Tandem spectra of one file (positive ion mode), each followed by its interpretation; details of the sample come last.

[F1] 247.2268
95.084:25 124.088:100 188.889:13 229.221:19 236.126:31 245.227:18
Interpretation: Best ion formula, uncertain: C14H31O3+. Another ion of the same compound would help confirm this. Elutes at 7.0 min.

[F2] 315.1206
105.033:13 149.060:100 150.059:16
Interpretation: Likely formula C18H18O5 ([M+H]+, ion C18H19O5+). A better scan would help confirm this. Elutes at 7.0 min.
Chance of each structure for C18H18O5 [M+H]+: 0.27 Diethylene glycol dibenzoate, O=C(OCCOCCOC(=O)c1ccccc1)c1ccccc1 | 0.73 none of these
Annotated peaks: m/z 105.033 C7H5O+ | m/z 149.060 C9H9O2+

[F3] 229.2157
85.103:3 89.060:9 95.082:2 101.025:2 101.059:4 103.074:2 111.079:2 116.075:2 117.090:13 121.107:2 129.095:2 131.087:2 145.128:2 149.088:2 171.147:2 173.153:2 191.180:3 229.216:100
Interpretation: Likely formula C14H28O2 ([M+H]+, ion C14H29O2+). Elutes at 7.0 min.
Chance of each structure for C14H28O2 [M+H]+: 0.23 Ethyl dodecanoate, CCCCCCCCCCCC(=O)OCC | 0.07 Methyl tridecanoate, CCCCCCCCCCCCC(=O)OC | 0.05 Myristic acid, CCCCCCCCCCCCCC(=O)O | 0.65 none of these
Annotated peaks: m/z 85.103 C6H13+ | m/z 101.059 C5H9O2+ | m/z 103.074 C5H11O2+ | m/z 111.079 C7H11O+ | m/z 117.090 C6H13O2+ | m/z 173.153 C10H21O2+ (C4H8 lost) | m/z 229.216 C14H29O2+ (precursor)

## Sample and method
Organism: Homo sapiens
Instrument: maXis
Clinical group: deceased
Extract: 80% methanol
Method: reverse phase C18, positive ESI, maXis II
Treatment: decomposition of donor body outdoors
Material: skin swab
Title: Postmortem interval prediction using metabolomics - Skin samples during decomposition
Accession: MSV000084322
